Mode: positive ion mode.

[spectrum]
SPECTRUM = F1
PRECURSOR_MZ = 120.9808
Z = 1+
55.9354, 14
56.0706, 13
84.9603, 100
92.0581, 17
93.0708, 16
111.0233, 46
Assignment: Likely calcium adduct ion: CaC2H4NONa+. A better scan would help confirm this. (p = 0.72). Retention time: 1434 s. Energy setting: 30.

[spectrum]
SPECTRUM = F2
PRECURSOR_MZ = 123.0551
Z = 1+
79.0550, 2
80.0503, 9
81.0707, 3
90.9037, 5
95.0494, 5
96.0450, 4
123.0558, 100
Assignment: Tentatively Nicotinamide, NC(=O)c1cccnc1 (C6H6N2O, [M+H]+). Retention time: 1435 s. Energy setting: 30.

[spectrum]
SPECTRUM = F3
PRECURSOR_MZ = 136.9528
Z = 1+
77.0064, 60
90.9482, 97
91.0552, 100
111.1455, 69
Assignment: Likely iron adduct ion: FeCH5O4+. A better scan would help confirm this. (p = 0.93). Retention time: 1435 s. Energy setting: 30.

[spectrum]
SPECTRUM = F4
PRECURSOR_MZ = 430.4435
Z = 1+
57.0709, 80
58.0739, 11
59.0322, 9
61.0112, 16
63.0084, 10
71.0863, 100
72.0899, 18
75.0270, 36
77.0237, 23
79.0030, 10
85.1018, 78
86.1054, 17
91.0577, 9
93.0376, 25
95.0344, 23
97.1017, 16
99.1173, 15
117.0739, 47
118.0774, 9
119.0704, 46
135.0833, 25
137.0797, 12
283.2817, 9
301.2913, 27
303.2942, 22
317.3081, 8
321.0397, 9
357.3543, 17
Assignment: Fragments with one fitting formula: 119.0704 C5H11O3+, 99.1173 C7H15+, 97.1017 C7H13+, 85.1018 C6H13+, 77.0237 C2H5O3+. Formula: undetermined. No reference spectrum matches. Retention time: 1436 s. Energy setting: 30.

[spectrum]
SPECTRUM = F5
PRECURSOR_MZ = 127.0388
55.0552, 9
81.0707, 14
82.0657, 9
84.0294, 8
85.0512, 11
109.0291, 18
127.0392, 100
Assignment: Ion formula probably C6H7O3+. Retention time: 1436 s. Energy setting: 30.

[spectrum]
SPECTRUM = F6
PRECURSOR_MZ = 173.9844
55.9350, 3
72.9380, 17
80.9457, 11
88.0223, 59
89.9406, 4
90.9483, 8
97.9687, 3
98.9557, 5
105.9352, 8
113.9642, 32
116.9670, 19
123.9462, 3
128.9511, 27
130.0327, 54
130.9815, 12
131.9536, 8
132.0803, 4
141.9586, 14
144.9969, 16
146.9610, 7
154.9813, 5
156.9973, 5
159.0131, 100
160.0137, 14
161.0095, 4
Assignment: Reads as inorganic or metal-containing ion. (p = 0.80). Retention time: 1437 s. Energy setting: 30.

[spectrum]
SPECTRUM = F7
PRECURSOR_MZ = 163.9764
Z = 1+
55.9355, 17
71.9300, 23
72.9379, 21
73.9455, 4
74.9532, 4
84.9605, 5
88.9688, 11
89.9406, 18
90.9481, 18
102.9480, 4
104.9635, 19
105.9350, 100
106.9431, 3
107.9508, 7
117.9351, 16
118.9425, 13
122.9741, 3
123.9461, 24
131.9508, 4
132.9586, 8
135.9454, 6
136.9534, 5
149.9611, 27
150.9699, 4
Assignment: Reads as inorganic or metal-containing ion. (p = 0.80). Retention time: 1437 s. Energy setting: 30.

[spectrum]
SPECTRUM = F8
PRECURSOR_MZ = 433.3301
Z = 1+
57.0709, 56 C4H9+
71.0863, 100 C5H11+
72.0127, 6
85.1017, 61 C6H13+
96.0602, 6
149.0231, 73 C8H5O3+
258.9778, 6
Assignment: Likely formula C27H44O4 ([M+H]+, ion C27H45O4+). Likely class: Benzene and substituted derivatives. (p = 0.92). Retention time: 1438 s. Energy setting: 30.
Candidates for C27H44O4 [M+H]+, with the chance of each: 14% CC(C)CCCCCCCOC(=O)c1ccccc1C(=O)OCCCCCCC(C)C; 9% 2-O-decyl 1-O-nonyl benzene-1,2-dicarboxylate, CCCCCCCCCCOC(=O)c1ccccc1C(=O)OCCCCCCCCC; 77% none of these

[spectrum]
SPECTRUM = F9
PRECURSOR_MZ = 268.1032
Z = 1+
57.0709, 5 C4H9+
71.0863, 4
81.0707, 5 C6H9+
83.0862, 5 C6H11+
95.0863, 7 C7H11+
97.1017, 5 C7H13+
109.1014, 6
136.0623, 100 C5H6N5+
253.8800, 6
268.1061, 4 precursor
Assignment: Tentatively Adenosine, Nc1ncnc2c1ncn2C1OC(CO)C(O)C1O (C10H13N5O4, [M+H]+). Likely class: Purine nucleosides. (p = 0.54). Retention time: 1438 s. Energy setting: 30.
Candidates for C10H13N5O4 [M+H]+, with the chance of each: 54% Adenosine, Nc1ncnc2c1ncn2C1OC(CO)C(O)C1O; 46% none of these

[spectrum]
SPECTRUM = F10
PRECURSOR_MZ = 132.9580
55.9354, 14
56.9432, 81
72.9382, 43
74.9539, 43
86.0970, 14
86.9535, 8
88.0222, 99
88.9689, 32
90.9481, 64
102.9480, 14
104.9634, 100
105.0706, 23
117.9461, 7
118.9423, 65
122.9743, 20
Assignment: Reads as inorganic or metal-containing ion. (p = 0.80). Retention time: 1438 s. Energy setting: 30.

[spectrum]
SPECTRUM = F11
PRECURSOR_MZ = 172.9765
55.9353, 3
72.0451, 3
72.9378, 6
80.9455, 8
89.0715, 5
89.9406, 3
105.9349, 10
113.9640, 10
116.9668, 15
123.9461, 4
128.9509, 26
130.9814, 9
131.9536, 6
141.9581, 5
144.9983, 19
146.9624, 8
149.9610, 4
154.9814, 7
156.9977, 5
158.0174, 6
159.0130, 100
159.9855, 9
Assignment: Reads as inorganic or metal-containing ion. (p = 0.80). Retention time: 1438 s. Energy setting: 30.

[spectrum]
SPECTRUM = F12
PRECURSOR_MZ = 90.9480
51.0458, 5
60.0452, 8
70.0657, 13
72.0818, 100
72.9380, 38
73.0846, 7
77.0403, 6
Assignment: Mass differences fit H2O to 72.9380. Formula: undetermined. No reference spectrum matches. Retention time: 1438 s. Energy setting: 30.

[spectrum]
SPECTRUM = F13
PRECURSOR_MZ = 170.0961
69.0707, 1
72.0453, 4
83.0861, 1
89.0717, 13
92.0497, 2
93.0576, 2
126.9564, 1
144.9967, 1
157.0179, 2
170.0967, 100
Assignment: The ion is C12H12N+. Retention time: 1439 s. Energy setting: 30.

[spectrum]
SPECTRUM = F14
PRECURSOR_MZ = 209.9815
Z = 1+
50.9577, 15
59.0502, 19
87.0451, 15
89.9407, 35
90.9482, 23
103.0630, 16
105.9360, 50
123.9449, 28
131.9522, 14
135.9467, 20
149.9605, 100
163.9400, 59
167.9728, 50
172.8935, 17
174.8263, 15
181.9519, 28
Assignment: Reads as inorganic or metal-containing ion. (p = 0.80). Retention time: 1439 s. Energy setting: 30.

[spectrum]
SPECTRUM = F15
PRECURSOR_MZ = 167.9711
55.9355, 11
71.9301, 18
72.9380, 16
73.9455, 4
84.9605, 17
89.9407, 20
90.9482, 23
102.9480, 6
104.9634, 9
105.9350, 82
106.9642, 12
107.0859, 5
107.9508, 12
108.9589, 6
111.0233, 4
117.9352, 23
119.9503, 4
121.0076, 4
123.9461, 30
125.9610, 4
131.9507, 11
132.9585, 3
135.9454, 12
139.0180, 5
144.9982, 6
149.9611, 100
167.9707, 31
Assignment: Reads as inorganic or metal-containing ion. (p = 0.80). Retention time: 1439 s. Energy setting: 30.

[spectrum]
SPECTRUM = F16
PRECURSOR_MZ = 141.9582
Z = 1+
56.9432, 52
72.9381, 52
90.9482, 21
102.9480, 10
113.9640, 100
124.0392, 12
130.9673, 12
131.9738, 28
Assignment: Reads as inorganic or metal-containing ion. (p = 0.80). Retention time: 1440 s. Energy setting: 30.

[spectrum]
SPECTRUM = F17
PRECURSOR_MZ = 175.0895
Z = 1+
69.8870, 4
88.0222, 100 C3H6NS+ (loss of C4H9NO)
114.9562, 5
115.9641, 4
116.9723, 3
117.9800, 6
130.0326, 88 C5H8NOS+ (loss of C2H7N)
161.0091, 6
175.0899, 14 precursor
Assignment: Likely formula C7H14N2OS ([M+H]+, ion C7H15N2OS+). (p = 0.89). Retention time: 1440 s. Energy setting: 30.
Candidates for C7H14N2OS [M+H]+, with the chance of each: 36% N,N-dimethylmorpholine-4-carbothioamide, CN(C)C(=S)N1CCOCC1; 64% none of these

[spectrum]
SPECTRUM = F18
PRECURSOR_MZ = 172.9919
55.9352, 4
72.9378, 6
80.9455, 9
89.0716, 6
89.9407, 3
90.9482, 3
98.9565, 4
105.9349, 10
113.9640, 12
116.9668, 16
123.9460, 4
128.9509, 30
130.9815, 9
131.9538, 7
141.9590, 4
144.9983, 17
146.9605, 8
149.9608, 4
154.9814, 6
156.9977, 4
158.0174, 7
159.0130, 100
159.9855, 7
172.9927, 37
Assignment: Reads as inorganic or metal-containing ion. (p = 0.80). Retention time: 1440 s. Energy setting: 30.

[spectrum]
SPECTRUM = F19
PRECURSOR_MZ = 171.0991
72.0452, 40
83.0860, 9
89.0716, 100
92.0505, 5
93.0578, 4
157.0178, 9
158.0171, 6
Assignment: Ion formula probably C12H12N+. The selected precursor is its M+1 isotope peak. Retention time: 1440 s. Energy setting: 30.

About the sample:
Organism or sample type: Homo sapiens
Instrument: Agilent 6545 QTOF
Extract: 80% methanol
Genotype: control (empty vector)
Strain: MDA-MB-231
Material: breast cancer cells
Run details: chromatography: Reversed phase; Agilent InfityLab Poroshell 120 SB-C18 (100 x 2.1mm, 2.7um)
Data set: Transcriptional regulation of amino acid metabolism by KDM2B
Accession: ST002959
